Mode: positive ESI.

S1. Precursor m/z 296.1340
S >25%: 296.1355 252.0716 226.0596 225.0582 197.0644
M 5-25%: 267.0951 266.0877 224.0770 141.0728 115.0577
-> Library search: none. No confident formula. Retention time: 9.0 min.

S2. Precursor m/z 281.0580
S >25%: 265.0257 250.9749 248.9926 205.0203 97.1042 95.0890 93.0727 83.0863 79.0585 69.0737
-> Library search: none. No confident formula. By mass alone: 83.0863 C6H11+. Retention time: 9.4 min.

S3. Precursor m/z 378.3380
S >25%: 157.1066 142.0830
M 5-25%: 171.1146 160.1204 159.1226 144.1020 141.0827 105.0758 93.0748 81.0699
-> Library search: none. No confident formula. By mass alone: 81.0699 C6H9+. Retention time: 9.0 min.

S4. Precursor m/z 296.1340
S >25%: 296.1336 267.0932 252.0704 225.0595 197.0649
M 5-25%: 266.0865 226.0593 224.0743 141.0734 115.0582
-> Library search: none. Formula candidates: C15H22NO3S+ (score 0.60, explains 57%). If right, neutral C15H21NO3S, [M+H]+. Under C15H22NO3S+: fragment formulas: 266.0865 C13H16NO3S+, 252.0704 C12H14NO3S+, 225.0595 C11H13O3S+, 197.0649 C10H13O2S+, 141.0734 C8H13S+, 115.0582 C6H11S+. Retention time: 9.0 min.

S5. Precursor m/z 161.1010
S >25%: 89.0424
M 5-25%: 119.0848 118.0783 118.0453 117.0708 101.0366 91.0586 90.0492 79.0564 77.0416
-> Ion formula probably C8H17OS+. Retention time: 9.3 min.
Annotated peaks: 91.0586 = C4H11S+; 89.0424 = C4H9S+; 77.0416 = C3H9S+

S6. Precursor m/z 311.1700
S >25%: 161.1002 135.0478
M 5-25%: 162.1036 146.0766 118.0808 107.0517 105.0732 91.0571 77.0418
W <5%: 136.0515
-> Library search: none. Formula candidates: C17H27O3S+ (score 0.34, explains 55%). Retention time: 9.3 min.

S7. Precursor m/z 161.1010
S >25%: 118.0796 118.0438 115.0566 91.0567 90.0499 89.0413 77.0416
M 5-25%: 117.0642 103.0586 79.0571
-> Ion formula probably C8H17OS+. Retention time: 9.3 min.

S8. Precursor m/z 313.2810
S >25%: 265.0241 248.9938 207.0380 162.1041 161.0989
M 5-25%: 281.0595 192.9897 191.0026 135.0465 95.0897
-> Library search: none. No confident formula. Retention time: 9.4 min.

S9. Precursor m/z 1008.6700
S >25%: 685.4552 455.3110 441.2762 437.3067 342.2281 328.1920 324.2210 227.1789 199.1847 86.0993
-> [M+H]+ of C51H89N7O13; a weak lead is Surfactin A, CC(C)CCCCCCCC1CC(=O)NC(CCC(=O)O)C(=O)NC(CC(C)C)C(=O)NC(CC(C)C)C(=O)NC(C(C)C)C(=O)NC(CC(=O)O)C(=O)NC(CC(C)C)C(=O)NC(CC(C)C)C(=O)O1 or something close to it. A better scan would help confirm this. Retention time: 9.4 min.
Annotated peaks: 342.2281 = C14H28N7O3+; 328.1920 = C20H26NO3+; 324.2210 = C19H26N5+

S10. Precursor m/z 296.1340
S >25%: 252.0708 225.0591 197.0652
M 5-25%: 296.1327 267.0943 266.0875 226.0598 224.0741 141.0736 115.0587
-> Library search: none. Formula candidates: C15H22NO3S+ (score 0.60, explains 68%). If right, neutral C15H21NO3S, [M+H]+. Under C15H22NO3S+: fragments: 266.0875 C13H16NO3S+, 252.0708 C12H14NO3S+, 225.0591 C11H13O3S+, 197.0652 C10H13O2S+, 141.0736 C8H13S+, 115.0587 C6H11S+. Retention time: 9.1 min.

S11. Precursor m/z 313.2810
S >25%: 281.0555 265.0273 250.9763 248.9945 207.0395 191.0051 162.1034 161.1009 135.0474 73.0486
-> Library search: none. No confident formula. Retention time: 9.4 min.

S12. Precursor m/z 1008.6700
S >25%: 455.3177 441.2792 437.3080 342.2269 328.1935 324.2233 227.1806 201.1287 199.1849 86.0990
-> [M+H]+ of C51H89N7O13; a weak lead is Surfactin A, CC(C)CCCCCCCC1CC(=O)NC(CCC(=O)O)C(=O)NC(CC(C)C)C(=O)NC(CC(C)C)C(=O)NC(C(C)C)C(=O)NC(CC(=O)O)C(=O)NC(CC(C)C)C(=O)NC(CC(C)C)C(=O)O1 or something close to it. A better scan would help confirm this. Retention time: 9.4 min.
Annotated peaks: 437.3080 = C29H41O3+; 328.1935 = C20H26NO3+; 324.2233 = C21H28N2O+•; 227.1806 = C17H23+; 201.1287 = C14H17O+

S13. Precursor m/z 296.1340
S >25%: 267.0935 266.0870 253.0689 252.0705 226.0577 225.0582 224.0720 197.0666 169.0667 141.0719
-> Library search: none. No confident formula. Retention time: 9.1 min.

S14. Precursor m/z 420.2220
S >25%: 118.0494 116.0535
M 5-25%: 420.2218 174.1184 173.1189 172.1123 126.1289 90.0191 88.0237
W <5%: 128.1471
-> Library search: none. No confident formula. By mass alone: 173.1189 C9H17O3+, 126.1289 C8H16N+. Retention time: 9.1 min.

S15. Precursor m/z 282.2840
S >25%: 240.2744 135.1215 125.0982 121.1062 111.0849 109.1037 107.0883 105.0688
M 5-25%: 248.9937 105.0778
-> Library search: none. No confident formula. Retention time: 9.4 min.

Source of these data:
Sample origin: Bacillus velezensis and Gaeumannomyces graminis
Acquired on: Xevo G2 Q-Tof
Preparation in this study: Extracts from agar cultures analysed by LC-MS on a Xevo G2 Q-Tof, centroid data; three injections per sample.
Setting: co-culture zone, pathogen side
Treatment: co-culture with G. graminis
Study: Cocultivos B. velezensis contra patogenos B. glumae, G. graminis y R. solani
Tags: coculture
